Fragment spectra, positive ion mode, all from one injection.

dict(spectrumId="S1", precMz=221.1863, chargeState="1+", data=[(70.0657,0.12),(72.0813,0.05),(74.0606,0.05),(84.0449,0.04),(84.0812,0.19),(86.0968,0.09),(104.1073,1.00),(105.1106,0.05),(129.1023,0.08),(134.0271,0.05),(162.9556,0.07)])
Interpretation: Formula candidates: C10H25N2O3+ (score 0.61, explains 63%). If C10H25N2O3+: peaks explained: 104.1073 C5H14NO+, 86.0968 C5H12N+, 84.0812 C5H10N+, 84.0449 C4H6NO+, 74.0606 C3H8NO+, 72.0813 C4H10N+, 70.0657 C4H8N+. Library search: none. It comes off at 20 s.

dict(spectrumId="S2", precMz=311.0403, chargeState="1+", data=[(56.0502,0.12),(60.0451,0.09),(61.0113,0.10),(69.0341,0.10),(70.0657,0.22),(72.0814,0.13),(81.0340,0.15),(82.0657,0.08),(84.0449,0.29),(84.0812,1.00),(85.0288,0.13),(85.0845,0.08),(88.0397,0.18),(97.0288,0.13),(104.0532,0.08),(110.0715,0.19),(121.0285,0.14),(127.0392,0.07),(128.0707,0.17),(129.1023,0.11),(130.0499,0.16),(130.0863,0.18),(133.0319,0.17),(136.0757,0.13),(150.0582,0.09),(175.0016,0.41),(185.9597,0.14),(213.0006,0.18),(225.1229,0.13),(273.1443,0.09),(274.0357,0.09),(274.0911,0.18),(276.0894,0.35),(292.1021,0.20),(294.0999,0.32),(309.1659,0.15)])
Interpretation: Low-mass fragments fit 130.0499 C5H8NO3+, 110.0715 C5H8N3+, 97.0288 C5H5O2+, 88.0397 C3H6NO2+, 85.0288 C4H5O2+, 84.0812 C5H10N+, 84.0449 C4H6NO+, 82.0657 C5H8N+, 81.0340 C5H5O+, 72.0814 C4H10N+, 70.0657 C4H8N+, 69.0341 C4H5O+, 60.0451 C2H6NO+, 56.0502 C3H6N+. Formula: undetermined. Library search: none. It comes off at 20 s.

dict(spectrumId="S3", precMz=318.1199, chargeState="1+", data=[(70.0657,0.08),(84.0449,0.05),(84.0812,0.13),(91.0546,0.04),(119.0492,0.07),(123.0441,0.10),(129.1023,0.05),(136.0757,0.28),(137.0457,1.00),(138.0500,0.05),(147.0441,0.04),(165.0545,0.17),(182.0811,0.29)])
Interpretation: Low-mass fragments fit 84.0812 C5H10N+, 70.0657 C4H8N+. Formula candidates: C14H24NO3S2+ (score 0.29, explains 91%). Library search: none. It comes off at 20 s.

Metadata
Instrument: Q Exactive Plus
Study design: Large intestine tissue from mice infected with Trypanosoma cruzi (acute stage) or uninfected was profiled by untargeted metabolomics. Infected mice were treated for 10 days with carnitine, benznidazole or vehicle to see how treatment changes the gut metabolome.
Run type: pooled QC
Method: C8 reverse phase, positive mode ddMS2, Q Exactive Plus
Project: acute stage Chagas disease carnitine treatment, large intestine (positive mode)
